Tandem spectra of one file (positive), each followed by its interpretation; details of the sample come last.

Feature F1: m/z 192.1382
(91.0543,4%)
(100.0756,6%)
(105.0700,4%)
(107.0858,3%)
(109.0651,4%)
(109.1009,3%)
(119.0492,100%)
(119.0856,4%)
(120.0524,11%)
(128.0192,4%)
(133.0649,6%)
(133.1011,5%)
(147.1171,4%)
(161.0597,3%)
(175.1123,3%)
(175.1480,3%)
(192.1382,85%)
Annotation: Fragments with one fitting formula: 133.1011 C10H13+. It comes off at 8.2 min.

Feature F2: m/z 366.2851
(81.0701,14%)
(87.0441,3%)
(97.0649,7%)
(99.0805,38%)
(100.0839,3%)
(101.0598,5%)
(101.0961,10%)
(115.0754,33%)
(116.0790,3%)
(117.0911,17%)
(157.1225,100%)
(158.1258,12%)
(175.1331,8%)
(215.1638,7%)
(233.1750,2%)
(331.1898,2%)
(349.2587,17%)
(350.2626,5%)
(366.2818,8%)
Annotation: Fragments with one fitting formula: 81.0701 C6H9+. It comes off at 8.3 min.

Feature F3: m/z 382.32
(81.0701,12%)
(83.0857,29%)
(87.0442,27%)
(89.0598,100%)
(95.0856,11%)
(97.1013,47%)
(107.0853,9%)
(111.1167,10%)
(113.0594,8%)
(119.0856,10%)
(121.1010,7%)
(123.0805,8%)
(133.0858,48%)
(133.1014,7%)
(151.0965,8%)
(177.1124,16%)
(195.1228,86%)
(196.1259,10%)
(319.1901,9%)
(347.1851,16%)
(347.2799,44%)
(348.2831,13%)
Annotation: Fragments with one fitting formula: 133.1014 C10H13+, 119.0856 C9H11+, 111.1167 C8H15+, 97.1013 C7H13+, 95.0856 C7H11+, 89.0598 C4H9O2+, 87.0442 C4H7O2+, 83.0857 C6H11+, 81.0701 C6H9+. It comes off at 8.5 min.

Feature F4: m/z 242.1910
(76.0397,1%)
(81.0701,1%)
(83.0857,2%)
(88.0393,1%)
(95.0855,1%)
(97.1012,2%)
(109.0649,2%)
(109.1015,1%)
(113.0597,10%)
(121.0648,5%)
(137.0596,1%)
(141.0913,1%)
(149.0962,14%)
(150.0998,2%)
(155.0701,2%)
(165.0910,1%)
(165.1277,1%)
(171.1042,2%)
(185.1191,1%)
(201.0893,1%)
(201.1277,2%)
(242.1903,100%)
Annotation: Fragments with one fitting formula: 109.1015 C8H13+, 97.1012 C7H13+, 95.0855 C7H11+, 83.0857 C6H11+, 81.0701 C6H9+. It comes off at 8.4 min.

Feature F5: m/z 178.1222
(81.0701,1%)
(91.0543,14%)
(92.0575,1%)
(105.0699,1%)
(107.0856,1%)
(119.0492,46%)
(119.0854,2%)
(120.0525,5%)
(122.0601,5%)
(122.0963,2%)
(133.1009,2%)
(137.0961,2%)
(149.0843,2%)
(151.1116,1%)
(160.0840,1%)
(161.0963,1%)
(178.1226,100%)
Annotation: Fragments with one fitting formula: 91.0543 C7H7+. It comes off at 8.4 min.

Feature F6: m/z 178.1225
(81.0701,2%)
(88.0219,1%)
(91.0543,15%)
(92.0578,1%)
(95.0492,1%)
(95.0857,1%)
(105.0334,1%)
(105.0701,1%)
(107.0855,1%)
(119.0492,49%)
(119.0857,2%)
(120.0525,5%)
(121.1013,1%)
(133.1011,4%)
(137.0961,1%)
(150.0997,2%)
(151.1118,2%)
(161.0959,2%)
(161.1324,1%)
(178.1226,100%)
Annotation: Fragments with one fitting formula: 133.1011 C10H13+, 119.0857 C9H11+, 91.0543 C7H7+. It comes off at 8.2 min.

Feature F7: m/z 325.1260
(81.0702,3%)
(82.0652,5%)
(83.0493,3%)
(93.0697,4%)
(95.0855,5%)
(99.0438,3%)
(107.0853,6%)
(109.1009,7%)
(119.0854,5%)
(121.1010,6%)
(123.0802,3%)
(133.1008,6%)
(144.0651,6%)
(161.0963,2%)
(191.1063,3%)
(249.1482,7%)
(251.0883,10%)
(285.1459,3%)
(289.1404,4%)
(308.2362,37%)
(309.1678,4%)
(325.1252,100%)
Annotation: Fragments with one fitting formula: 119.0854 C9H11+, 95.0855 C7H11+, 82.0652 C5H8N+, 81.0702 C6H9+. It comes off at 8.4 min.

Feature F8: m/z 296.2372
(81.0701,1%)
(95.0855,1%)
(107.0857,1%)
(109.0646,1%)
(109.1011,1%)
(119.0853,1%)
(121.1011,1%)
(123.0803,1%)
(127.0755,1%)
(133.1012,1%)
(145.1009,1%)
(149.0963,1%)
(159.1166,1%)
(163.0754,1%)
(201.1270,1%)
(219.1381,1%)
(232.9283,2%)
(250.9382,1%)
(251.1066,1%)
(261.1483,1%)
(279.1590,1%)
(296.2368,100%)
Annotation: Fragments with one fitting formula: 133.1012 C10H13+, 121.1011 C9H13+, 109.1011 C8H13+, 107.0857 C8H11+, 95.0855 C7H11+, 81.0701 C6H9+. It comes off at 8.3 min.

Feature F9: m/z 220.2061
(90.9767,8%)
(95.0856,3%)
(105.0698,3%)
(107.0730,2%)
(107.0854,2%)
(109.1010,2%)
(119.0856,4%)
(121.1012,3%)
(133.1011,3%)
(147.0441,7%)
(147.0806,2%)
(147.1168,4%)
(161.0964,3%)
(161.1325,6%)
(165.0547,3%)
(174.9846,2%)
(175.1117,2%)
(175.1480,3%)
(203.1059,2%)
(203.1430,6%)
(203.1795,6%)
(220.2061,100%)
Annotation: Fragments with one fitting formula: 161.1325 C12H17+, 147.1168 C11H15+, 133.1011 C10H13+, 121.1012 C9H13+, 119.0856 C9H11+, 105.0698 C8H9+, 95.0856 C7H11+. It comes off at 8.4 min.

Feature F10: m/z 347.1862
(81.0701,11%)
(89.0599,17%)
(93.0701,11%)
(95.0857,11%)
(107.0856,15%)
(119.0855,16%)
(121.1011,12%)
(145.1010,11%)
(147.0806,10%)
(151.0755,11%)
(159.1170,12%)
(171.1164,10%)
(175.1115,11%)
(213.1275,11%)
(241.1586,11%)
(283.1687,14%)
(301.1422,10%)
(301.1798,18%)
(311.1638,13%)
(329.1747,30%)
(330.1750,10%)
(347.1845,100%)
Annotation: Fragments with one fitting formula: 159.1170 C12H15+, 121.1011 C9H13+, 119.0855 C9H11+, 107.0856 C8H11+, 95.0857 C7H11+, 93.0701 C7H9+, 89.0599 C4H9O2+, 81.0701 C6H9+. It comes off at 8.2 min.

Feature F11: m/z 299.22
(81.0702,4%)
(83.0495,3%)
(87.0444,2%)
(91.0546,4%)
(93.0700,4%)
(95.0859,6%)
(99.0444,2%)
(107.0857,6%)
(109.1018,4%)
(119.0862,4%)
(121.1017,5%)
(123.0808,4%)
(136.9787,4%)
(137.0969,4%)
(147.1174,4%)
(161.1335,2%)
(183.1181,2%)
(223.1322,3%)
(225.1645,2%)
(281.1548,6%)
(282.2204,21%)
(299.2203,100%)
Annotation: Fragments with one fitting formula: 121.1017 C9H13+, 109.1018 C8H13+, 107.0857 C8H11+, 95.0859 C7H11+, 93.0700 C7H9+, 91.0546 C7H7+, 87.0444 C4H7O2+, 81.0702 C6H9+. It comes off at 8.3 min.

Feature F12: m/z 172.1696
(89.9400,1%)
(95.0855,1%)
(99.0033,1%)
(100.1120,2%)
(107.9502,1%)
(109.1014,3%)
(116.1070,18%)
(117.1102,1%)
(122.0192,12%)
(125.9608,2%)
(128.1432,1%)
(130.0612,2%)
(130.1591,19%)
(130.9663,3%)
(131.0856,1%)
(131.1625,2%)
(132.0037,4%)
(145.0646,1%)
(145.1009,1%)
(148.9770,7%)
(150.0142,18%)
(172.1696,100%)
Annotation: Fragments with one fitting formula: 130.1591 C8H20N+, 128.1432 C8H18N+, 100.1120 C6H14N+. It comes off at 8.3 min.

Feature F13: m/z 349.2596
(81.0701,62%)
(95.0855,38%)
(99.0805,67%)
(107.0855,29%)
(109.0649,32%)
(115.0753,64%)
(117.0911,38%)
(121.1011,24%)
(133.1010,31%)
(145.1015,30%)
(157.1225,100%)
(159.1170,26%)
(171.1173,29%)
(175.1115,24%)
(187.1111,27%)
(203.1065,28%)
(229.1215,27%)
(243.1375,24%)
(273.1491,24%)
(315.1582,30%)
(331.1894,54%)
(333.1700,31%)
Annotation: Fragments with one fitting formula: 171.1173 C13H15+, 159.1170 C12H15+, 145.1015 C11H13+, 121.1011 C9H13+, 107.0855 C8H11+, 95.0855 C7H11+, 81.0701 C6H9+. It comes off at 8.2 min.

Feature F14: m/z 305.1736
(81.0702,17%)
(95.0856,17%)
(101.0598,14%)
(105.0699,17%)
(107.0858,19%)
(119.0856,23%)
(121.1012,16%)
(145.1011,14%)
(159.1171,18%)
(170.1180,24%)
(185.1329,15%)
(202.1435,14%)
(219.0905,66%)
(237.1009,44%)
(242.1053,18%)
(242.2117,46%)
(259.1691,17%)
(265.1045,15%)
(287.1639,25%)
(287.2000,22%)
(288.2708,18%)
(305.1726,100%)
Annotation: Fragments with one fitting formula: 159.1171 C12H15+, 145.1011 C11H13+, 121.1012 C9H13+, 119.0856 C9H11+, 107.0858 C8H11+, 105.0699 C8H9+, 95.0856 C7H11+, 81.0702 C6H9+. It comes off at 8.3 min.

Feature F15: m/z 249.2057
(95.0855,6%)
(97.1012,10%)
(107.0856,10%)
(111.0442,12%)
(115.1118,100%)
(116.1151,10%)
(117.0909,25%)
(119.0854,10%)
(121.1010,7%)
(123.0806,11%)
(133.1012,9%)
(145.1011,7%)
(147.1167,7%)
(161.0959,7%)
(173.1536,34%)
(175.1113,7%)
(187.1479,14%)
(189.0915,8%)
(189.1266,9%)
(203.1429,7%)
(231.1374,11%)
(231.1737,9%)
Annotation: Unknown. It comes off at 8.3 min.

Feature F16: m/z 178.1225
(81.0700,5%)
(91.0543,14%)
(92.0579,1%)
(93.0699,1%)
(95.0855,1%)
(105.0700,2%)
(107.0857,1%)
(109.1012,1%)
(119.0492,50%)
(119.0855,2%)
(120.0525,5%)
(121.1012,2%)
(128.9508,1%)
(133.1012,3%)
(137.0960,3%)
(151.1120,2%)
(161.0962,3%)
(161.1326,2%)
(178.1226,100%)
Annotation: Fragments with one fitting formula: 133.1012 C10H13+, 91.0543 C7H7+, 81.0700 C6H9+. It comes off at 8.3 min.

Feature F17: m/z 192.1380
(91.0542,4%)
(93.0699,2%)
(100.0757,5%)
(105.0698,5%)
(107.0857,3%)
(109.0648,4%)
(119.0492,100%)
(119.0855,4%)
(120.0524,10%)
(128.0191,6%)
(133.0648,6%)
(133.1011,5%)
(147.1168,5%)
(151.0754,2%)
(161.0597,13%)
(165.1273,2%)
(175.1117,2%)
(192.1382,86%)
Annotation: Fragments with one fitting formula: 147.1168 C11H15+, 133.1011 C10H13+, 105.0698 C8H9+. It comes off at 8.3 min.

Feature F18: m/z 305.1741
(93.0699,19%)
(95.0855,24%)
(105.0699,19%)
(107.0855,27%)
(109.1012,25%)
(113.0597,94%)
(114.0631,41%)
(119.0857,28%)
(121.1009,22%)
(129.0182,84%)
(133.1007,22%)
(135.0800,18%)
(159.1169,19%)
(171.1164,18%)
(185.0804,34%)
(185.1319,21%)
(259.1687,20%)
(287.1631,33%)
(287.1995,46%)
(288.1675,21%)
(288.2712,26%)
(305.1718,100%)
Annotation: Fragments with one fitting formula: 159.1169 C12H15+, 119.0857 C9H11+, 109.1012 C8H13+, 107.0855 C8H11+, 105.0699 C8H9+, 95.0855 C7H11+, 93.0699 C7H9+. It comes off at 8.5 min.

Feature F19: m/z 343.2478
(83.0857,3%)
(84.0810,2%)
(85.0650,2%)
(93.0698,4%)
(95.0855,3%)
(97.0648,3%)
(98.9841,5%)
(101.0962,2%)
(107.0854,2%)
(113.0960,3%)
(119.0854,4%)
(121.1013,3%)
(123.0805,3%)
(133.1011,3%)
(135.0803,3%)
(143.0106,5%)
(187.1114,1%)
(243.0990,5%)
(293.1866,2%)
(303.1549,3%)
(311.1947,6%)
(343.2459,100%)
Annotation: Fragments with one fitting formula: 133.1011 C10H13+, 121.1013 C9H13+, 119.0854 C9H11+, 95.0855 C7H11+, 93.0698 C7H9+, 84.0810 C5H10N+, 83.0857 C6H11+. It comes off at 8.2 min.

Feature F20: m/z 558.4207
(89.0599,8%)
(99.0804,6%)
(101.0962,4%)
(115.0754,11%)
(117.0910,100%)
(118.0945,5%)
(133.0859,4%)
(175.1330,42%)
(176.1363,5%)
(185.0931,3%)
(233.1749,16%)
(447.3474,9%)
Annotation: Fragments with one fitting formula: 89.0599 C4H9O2+. It comes off at 8.3 min.

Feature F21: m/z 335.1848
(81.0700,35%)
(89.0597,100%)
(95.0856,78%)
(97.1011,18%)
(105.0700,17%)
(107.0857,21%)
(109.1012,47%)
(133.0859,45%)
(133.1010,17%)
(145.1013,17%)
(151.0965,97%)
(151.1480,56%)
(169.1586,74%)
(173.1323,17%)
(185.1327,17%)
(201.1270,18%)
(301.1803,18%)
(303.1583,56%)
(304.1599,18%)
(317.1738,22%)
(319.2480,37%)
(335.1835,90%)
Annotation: Fragments with one fitting formula: 151.1480 C11H19+, 145.1013 C11H13+, 109.1012 C8H13+, 107.0857 C8H11+, 105.0700 C8H9+, 97.1011 C7H13+, 95.0856 C7H11+, 89.0597 C4H9O2+, 81.0700 C6H9+. It comes off at 8.4 min.

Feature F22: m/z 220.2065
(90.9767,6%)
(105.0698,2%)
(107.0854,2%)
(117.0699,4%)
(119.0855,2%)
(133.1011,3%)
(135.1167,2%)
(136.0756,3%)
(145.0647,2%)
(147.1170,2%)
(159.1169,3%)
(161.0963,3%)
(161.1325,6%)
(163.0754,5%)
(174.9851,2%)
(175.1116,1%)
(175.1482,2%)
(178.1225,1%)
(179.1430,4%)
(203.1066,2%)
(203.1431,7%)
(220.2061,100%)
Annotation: Fragments with one fitting formula: 161.1325 C12H17+, 147.1170 C11H15+, 133.1011 C10H13+, 119.0855 C9H11+, 105.0698 C8H9+. It comes off at 8.3 min.

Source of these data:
Source given for the study: environmental samples
Mass spectrometer: Q Exactive
Preparation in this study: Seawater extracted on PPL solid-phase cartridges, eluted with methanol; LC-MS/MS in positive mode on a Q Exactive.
Method: positive mode
Extract: PPL solid-phase extraction
Material: seawater dissolved organic matter
Dataset: Marine DOM Hawaii K-Bay Survey
Accession: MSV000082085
